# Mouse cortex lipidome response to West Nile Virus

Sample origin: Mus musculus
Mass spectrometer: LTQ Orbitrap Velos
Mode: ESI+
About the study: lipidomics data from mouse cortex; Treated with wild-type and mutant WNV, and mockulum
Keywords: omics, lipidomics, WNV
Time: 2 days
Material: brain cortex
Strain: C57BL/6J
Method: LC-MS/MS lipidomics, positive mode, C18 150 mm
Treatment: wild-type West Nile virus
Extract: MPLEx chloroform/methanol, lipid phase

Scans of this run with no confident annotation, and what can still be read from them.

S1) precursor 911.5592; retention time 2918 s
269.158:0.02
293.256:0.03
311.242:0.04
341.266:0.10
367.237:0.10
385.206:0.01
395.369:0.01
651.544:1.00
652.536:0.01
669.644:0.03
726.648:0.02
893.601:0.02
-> C49H84O13P+; most likely C49H83O13P as [M+H]+. No structure assigned. Likely class: Glycerophospholipids. A better scan would help confirm this.
Peak formulas, by exact mass: 367.237 C21H36O3P+ | 651.544 C40H76O4P+

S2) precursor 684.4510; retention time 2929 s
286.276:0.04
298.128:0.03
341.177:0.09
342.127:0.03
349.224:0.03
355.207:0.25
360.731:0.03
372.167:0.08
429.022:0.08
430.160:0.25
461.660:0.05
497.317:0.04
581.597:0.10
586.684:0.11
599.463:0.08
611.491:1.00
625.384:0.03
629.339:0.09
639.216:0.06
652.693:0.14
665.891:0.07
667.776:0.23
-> Likely siloxane background ion. A better scan would help confirm this.

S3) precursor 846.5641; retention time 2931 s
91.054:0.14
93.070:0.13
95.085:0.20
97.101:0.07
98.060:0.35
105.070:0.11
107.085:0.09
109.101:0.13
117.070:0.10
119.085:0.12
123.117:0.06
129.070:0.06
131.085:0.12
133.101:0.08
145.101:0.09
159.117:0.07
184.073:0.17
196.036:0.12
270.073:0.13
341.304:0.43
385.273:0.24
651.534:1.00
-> Fragments with one fitting formula: 159.117 C12H15+, 145.101 C11H13+, 133.101 C10H13+, 131.085 C10H11+, 129.070 C10H9+, 123.117 C9H15+, 119.085 C9H11+, 117.070 C9H9+, 109.101 C8H13+, 107.085 C8H11+, 105.070 C8H9+, 98.060 C5H8NO+, 97.101 C7H13+, 95.085 C7H11+, 93.070 C7H9+, 91.054 C7H7+.

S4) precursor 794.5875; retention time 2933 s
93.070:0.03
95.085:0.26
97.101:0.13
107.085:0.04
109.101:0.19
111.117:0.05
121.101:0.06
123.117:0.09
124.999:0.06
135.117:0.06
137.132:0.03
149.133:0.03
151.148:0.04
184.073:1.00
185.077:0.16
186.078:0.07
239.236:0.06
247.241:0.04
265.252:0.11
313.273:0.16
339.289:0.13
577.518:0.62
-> Fragments with one fitting formula: 135.117 C10H15+, 123.117 C9H15+, 121.101 C9H13+, 109.101 C8H13+, 97.101 C7H13+, 95.085 C7H11+.

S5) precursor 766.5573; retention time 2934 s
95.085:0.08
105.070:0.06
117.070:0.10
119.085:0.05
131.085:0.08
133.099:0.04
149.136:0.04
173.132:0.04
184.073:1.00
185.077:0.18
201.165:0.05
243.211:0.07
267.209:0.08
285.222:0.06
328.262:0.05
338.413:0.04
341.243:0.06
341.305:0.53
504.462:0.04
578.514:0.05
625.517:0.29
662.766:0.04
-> Ion formula probably C40H81NO10P+. A better scan would help confirm this.
Peak formulas, by exact mass: 95.085 C7H11+ | 105.070 C8H9+ | 117.070 C9H9+ | 119.085 C9H11+ | 131.085 C10H11+ | 173.132 C13H17+ | 184.073 C5H15NO4P+ | 243.211 C18H27+ | 267.209 C13H32O3P+ | 285.222 C20H29O+ | 328.262 C22H34NO+ | 341.243 C16H38O5P+ | 341.305 C21H41O3+ | 578.514 C36H68NO4+ | 625.517 C34H74O7P+

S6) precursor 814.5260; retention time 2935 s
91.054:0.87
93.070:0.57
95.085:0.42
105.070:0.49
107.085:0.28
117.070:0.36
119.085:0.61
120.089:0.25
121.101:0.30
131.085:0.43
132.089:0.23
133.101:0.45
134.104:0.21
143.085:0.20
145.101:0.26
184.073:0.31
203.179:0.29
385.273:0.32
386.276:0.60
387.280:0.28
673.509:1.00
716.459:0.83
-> Ion formula probably C47H75NO8P+. What was isolated is the M+2 isotope of that ion.

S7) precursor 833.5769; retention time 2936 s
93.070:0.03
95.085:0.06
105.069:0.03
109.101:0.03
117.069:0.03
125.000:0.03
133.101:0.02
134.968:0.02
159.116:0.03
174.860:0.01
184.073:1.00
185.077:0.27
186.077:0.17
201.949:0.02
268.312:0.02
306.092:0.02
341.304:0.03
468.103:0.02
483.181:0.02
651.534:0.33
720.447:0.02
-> Tentatively the lipid PE 42:8 (C47H78NO8P, [M+NH4]+). A better scan would help confirm this.
Peak formulas, by exact mass: 95.085 C7H11+ | 184.073 C5H15NO4P+

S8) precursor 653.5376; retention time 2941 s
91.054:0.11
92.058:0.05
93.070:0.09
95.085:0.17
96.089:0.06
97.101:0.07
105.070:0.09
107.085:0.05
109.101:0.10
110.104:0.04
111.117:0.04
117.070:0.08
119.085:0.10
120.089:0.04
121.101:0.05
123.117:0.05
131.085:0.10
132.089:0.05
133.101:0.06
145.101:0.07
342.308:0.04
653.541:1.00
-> Fragments with one fitting formula: 145.101 C11H13+, 133.101 C10H13+, 131.085 C10H11+, 123.117 C9H15+, 121.101 C9H13+, 119.085 C9H11+, 117.070 C9H9+, 111.117 C8H15+, 109.101 C8H13+, 107.085 C8H11+, 105.070 C8H9+, 97.101 C7H13+, 95.085 C7H11+, 93.070 C7H9+, 91.054 C7H7+.

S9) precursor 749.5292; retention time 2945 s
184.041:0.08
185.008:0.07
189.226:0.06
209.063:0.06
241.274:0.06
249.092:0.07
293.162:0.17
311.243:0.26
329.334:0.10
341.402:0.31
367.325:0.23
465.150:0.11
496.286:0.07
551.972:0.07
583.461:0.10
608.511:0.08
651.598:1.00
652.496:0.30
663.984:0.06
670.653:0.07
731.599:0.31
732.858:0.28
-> Ion formula probably C40H78O10P+. A better scan would help confirm this. Some main peaks are unassigned, so the spectrum may be mixed.

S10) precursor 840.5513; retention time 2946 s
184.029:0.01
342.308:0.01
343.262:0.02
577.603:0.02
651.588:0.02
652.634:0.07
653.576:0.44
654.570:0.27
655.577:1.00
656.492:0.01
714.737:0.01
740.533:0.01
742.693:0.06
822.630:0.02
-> The ion is C49H79NO8P+. A better scan would help confirm this.

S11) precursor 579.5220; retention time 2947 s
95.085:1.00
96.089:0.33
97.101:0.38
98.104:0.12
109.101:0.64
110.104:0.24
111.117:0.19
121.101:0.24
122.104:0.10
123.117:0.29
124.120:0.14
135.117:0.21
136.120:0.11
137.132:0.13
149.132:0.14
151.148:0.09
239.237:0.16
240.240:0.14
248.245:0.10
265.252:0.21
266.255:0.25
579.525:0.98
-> Fragments with one fitting formula: 151.148 C11H19+, 149.132 C11H17+, 137.132 C10H17+, 135.117 C10H15+, 123.117 C9H15+, 121.101 C9H13+, 111.117 C8H15+, 109.101 C8H13+, 97.101 C7H13+, 95.085 C7H11+. Candidate ion formulas, none certain: C39H67N2O+ (score 0.30, explains 62%).

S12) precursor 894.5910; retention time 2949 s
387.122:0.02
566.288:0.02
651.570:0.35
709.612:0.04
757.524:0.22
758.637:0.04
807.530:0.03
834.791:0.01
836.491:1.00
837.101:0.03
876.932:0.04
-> Ion formula probably C49H84NO13+. Some main peaks are unassigned, so the spectrum may be mixed.

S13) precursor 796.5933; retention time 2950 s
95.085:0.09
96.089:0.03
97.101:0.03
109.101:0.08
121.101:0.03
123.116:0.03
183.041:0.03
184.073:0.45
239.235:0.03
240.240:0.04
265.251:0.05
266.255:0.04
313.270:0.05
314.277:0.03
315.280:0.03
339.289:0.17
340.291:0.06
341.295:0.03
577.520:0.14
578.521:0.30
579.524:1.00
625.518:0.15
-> Fragments with one fitting formula: 109.101 C8H13+, 95.085 C7H11+.

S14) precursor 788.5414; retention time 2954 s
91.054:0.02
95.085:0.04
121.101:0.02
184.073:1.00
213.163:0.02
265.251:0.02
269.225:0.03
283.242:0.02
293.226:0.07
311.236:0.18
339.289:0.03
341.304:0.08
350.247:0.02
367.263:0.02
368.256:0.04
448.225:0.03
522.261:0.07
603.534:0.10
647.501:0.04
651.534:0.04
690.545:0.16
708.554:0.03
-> C42H79NO10P+; most likely C42H78NO10P as [M+H]+. No structure assigned. Likely class: Glycerophospholipids.
Peak formulas, by exact mass: 184.073 C5H15NO4P+ | 293.226 C22H29+ | 311.236 C22H31O+ | 341.304 C21H41O3+ | 603.534 C39H71O4+ | 690.545 C38H77NO7P+ (loss of C4H2O3)

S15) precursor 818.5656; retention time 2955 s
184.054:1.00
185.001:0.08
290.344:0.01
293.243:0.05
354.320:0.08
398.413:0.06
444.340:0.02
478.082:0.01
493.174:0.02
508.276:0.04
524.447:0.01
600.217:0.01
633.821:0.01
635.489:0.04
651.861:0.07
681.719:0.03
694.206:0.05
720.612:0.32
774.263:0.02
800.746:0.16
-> Ion formula probably C47H81NO8P+. A better scan would help confirm this. Some main peaks are unassigned, so the spectrum may be mixed.
